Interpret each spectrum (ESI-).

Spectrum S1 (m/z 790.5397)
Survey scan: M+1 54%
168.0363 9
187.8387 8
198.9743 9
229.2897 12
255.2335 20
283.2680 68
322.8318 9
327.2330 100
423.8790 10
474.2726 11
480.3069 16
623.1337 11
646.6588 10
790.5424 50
Likely formula C45H78NO8P ([M-H]-, ion C45H77NO8P-). Retention 18.5 min. Energy setting: 25.

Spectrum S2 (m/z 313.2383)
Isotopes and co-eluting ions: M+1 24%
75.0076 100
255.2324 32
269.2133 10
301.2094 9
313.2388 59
Likely formula C18H34O4 ([M-H]-, ion C18H33O4-). Retention 18.4 min. Energy setting: 25.

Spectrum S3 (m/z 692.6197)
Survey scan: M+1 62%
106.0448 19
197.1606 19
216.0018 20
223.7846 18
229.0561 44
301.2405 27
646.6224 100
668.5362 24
Best ion formula, uncertain: C43H82NO5-. Some main peaks are unassigned, so the spectrum may be mixed. Retention 18.4 min. Energy setting: 25.

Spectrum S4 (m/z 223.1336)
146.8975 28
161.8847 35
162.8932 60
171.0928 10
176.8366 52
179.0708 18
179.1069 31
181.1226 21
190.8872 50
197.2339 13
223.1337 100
Neutral losses: C2H2O to 181.1226. The spectrum may be mixed. Retention 18.5 min. Energy setting: 25.

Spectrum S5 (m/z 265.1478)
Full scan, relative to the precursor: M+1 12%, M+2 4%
96.9590 6 HO4S- loss of C12H24
115.1469 1
162.8374 1
180.0329 2
265.1478 100 C12H25O4S- (precursor)
Best ion formula, uncertain: C12H25O4S-. Estimated probability 0.52. Retention 18.4 min. Energy setting: 25.
Candidates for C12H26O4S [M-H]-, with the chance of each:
  Dodecyl sulfate, CCCCCCCCCCCCOS(=O)(=O)O, p=30%
  something else, p=70%

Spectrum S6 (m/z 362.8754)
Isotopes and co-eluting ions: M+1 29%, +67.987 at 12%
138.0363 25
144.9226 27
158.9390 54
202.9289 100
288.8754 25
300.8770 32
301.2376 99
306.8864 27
Reads as inorganic or metal-containing ion. Estimated probability 0.80. Retention 18.4 min. Energy setting: 25.

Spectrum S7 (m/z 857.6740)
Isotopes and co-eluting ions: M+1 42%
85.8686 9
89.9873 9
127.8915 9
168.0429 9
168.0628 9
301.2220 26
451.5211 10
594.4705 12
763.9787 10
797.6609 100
Ion formula C48H94N2O8P-; adduct and structure open. This scan alone may not settle the call. Retention 18.5 min. Energy setting: 25.

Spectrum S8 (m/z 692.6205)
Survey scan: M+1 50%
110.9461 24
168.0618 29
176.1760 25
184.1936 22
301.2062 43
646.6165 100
Best ion formula, uncertain: C43H82NO5-. Retention 18.5 min. Energy setting: 25.

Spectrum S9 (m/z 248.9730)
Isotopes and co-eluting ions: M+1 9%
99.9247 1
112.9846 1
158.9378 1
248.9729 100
Reads as inorganic or metal-containing ion. This scan alone may not settle the call. Estimated probability 0.78. Retention 18.5 min. Energy setting: 25.

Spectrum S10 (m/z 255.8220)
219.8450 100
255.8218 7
Reads as inorganic or metal-containing ion. This scan alone may not settle the call. Estimated probability 0.78. Retention 18.5 min. Energy setting: 25.

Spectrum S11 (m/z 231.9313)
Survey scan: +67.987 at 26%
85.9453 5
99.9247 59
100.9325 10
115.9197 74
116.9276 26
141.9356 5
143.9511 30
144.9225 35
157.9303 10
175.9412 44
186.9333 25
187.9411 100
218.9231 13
Reads as inorganic or metal-containing ion. Estimated probability 0.80. Retention 18.5 min. Energy setting: 25.

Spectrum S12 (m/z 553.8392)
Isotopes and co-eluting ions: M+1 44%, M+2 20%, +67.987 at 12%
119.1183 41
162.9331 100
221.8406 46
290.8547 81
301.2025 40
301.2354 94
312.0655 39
Reads as inorganic or metal-containing ion. This scan alone may not settle the call. Estimated probability 0.78. Retention 18.5 min. Energy setting: 25.

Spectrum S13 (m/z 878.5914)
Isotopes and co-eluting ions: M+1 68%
283.2669 47
301.2008 47 C16H29O5-
301.2381 37 C17H33O4-
327.2343 100
818.5694 100 C47H81NO8P- loss of C2H4O2
Ion formula C49H85NO10P-; adduct and structure open. Likely class: Glycerophospholipids. Estimated probability 1.00. Retention 18.5 min. Energy setting: 25.

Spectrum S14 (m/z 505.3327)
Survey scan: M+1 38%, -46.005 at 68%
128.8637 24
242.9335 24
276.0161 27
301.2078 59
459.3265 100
Best ion formula, uncertain: C33H45O4-. This scan alone may not settle the call. Some main peaks are unassigned, so the spectrum may be mixed. Retention 18.4 min. Energy setting: 25.

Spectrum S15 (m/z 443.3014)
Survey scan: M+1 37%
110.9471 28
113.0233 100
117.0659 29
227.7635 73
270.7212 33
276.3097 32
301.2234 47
Best ion formula, uncertain: C24H43O7-. This scan alone may not settle the call. Some main peaks are unassigned, so the spectrum may be mixed. Retention 18.5 min. Energy setting: 25.

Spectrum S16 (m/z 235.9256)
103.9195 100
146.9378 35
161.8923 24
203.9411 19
Reads as inorganic or metal-containing ion. Estimated probability 0.80. The spectrum may be mixed. Retention 18.5 min. Energy setting: 25.

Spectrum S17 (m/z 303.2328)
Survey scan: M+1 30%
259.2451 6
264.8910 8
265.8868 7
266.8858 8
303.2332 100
Ion formula C20H31O2-; adduct and structure open. This scan alone may not settle the call. Retention 18.5 min. Energy setting: 25.

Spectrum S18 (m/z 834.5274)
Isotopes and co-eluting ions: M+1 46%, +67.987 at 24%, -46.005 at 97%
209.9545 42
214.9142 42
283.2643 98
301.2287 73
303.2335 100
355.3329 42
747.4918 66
Best ion formula, uncertain: C46H77NO10P-. This scan alone may not settle the call. Retention 18.5 min. Energy setting: 25.

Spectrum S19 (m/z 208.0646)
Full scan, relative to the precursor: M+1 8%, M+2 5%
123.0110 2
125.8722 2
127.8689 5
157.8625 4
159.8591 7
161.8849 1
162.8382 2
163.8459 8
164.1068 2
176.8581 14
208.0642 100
Reads as inorganic or metal-containing ion. Estimated probability 0.80. Retention 18.5 min. Energy setting: 25.

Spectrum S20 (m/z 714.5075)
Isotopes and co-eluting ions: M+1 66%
235.8820 12
255.2330 33 C16H31O2-
279.2323 100 C18H31O2-
714.4976 20
Likely the lipid PE 34:2 (C39H74NO8P, [M-H]-). Estimated probability 0.81. Retention 18.5 min. Energy setting: 25.

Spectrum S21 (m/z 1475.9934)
106.9522 19
152.9951 31 C3H6O5P-
279.2327 100 C18H31O2-
301.2052 28
311.9766 20
317.6706 20
399.3075 19
415.2248 41 C21H36O6P-
706.2576 17
723.5092 18
Best ion formula, uncertain: C83H145O17P2-. This scan alone may not settle the call. Estimated probability 0.73. Retention 18.4 min. Energy setting: 25.

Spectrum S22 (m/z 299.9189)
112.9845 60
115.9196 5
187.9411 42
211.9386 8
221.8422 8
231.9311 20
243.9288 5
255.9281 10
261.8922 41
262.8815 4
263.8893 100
Reads as inorganic or metal-containing ion. Estimated probability 0.80. The spectrum may be mixed. Retention 18.4 min. Energy setting: 25.

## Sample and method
Organism: Mus musculus
MS platform: Thermo Q Exactive Plus Orbitrap
Study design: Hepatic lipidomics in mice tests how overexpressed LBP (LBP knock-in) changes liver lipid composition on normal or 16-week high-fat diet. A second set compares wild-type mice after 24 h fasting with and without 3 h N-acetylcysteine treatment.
Time: 3 h NAC
Material: liver
Genotype: wild type
Treatment: 24 h fasting then N-acetylcysteine
Method: negative mode, reversed phase C18
Data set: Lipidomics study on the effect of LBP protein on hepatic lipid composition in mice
